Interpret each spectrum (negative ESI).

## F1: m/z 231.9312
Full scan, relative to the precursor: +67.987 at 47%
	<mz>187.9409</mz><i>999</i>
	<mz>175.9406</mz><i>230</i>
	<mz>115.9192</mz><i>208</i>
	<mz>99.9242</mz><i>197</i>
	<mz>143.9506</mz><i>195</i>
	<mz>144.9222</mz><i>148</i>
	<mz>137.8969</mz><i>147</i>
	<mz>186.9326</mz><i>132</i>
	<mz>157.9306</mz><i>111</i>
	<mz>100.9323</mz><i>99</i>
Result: Reads as inorganic or metal-containing ion. RT 29.4 min. Collision energy 21.5.

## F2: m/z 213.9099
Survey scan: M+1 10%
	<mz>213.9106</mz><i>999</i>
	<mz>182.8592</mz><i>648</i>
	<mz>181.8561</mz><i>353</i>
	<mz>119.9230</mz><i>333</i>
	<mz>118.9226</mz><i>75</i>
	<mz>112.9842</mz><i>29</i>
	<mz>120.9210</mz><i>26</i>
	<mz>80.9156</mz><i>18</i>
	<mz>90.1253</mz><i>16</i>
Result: Reads as inorganic or metal-containing ion. RT 29.4 min. Collision energy 21.5.

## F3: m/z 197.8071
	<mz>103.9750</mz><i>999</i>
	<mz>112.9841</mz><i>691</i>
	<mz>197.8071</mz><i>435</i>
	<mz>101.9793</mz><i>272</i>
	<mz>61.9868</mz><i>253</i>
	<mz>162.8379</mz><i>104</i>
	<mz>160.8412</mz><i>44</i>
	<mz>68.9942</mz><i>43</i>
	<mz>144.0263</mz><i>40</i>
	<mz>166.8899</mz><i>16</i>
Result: Reads as inorganic or metal-containing ion. The spectrum may be mixed. RT 29.4 min. Collision energy 21.5.

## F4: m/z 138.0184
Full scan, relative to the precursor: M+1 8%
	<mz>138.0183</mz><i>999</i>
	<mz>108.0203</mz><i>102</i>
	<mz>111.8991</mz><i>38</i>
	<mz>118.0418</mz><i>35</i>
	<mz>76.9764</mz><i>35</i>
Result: Reads as inorganic or metal-containing ion. This scan alone may not settle the call. RT 29.4 min. Collision energy 21.5.

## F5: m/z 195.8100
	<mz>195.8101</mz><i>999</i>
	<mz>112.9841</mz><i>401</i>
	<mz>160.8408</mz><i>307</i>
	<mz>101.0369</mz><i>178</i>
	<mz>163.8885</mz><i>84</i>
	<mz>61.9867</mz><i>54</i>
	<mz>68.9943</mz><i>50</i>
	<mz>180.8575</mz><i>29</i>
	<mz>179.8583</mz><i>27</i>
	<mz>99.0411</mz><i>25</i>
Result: Reads as inorganic or metal-containing ion. RT 29.4 min. Collision energy 21.5.

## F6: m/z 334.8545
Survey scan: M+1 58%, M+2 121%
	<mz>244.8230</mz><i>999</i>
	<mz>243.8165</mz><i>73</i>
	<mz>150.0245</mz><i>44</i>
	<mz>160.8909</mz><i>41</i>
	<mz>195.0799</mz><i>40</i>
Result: Reads as inorganic or metal-containing ion. This scan alone may not settle the call. RT 29.4 min. Collision energy 21.5.

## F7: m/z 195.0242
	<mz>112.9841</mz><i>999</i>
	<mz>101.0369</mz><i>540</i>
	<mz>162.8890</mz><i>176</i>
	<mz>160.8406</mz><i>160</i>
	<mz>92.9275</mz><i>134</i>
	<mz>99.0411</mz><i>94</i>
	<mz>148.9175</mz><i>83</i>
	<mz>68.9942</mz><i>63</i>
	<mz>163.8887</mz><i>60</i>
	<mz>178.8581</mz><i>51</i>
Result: Reads as inorganic or metal-containing ion. The spectrum may be mixed. RT 29.4 min. Collision energy 21.5.

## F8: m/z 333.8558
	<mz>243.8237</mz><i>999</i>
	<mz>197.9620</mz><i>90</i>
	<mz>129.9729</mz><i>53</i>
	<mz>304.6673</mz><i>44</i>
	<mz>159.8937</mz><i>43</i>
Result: Reads as inorganic or metal-containing ion. RT 29.4 min. Collision energy 21.5.

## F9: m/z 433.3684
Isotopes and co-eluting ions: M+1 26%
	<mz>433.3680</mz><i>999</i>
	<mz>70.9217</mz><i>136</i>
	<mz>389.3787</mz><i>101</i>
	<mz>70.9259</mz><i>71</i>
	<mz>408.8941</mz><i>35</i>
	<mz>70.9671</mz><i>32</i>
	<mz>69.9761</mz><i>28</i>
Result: C28H49O3-; most likely C28H50O3 as [M-H]-. No structure assigned. RT 29.4 min. Collision energy 21.5.

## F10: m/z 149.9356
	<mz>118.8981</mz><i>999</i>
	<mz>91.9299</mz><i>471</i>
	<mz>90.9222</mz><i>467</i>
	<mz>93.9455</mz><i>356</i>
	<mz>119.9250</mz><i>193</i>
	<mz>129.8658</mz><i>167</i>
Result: Reads as inorganic or metal-containing ion. RT 29.4 min. Collision energy 21.5.

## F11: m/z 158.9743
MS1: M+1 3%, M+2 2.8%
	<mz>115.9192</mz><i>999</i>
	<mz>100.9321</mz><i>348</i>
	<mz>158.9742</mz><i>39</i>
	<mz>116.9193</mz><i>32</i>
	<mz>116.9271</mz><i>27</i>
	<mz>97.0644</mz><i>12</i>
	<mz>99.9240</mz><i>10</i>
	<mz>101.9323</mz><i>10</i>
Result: Reads as inorganic or metal-containing ion. RT 29.4 min. Collision energy 21.5.

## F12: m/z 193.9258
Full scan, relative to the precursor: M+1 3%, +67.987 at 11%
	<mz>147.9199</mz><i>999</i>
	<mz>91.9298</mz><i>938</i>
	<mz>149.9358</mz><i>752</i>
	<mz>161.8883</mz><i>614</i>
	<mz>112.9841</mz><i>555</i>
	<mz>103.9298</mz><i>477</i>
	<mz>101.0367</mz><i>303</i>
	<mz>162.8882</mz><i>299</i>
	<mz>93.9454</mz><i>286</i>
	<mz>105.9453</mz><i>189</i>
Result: Reads as inorganic or metal-containing ion. RT 29.4 min. Collision energy 21.5.

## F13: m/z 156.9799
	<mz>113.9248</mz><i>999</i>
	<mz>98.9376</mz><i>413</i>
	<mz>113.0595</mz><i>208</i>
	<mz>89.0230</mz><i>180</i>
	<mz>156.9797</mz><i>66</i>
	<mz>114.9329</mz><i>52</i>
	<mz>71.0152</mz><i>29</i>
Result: Reads as inorganic or metal-containing ion. The spectrum may be mixed. RT 29.4 min. Collision energy 21.5.

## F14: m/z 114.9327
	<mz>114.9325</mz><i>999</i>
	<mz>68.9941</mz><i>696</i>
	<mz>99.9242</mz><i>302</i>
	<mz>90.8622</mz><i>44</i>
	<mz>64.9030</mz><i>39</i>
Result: Reads as inorganic or metal-containing ion. This scan alone may not settle the call. The spectrum may be mixed. RT 29.4 min. Collision energy 21.5.

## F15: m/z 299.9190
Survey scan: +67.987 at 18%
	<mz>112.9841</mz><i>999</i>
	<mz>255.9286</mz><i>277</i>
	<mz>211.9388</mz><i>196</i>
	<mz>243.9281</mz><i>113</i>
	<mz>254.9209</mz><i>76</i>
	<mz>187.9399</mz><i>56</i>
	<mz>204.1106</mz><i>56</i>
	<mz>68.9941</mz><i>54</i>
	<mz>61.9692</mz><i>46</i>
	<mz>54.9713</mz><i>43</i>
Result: Reads as inorganic or metal-containing ion. RT 29.4 min. Collision energy 21.5.

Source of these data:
Source: Solanum lycopersicum
Acquired on: Thermo Q Exactive Plus Orbitrap
Preparation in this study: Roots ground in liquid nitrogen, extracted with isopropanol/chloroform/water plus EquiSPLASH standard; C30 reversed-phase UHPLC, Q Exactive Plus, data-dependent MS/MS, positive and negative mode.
Treatment: control (no waterlogging)
Material: roots
Method: C30 reversed phase, negative mode
Extract: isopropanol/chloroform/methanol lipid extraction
Strain: Moneymaker
Study: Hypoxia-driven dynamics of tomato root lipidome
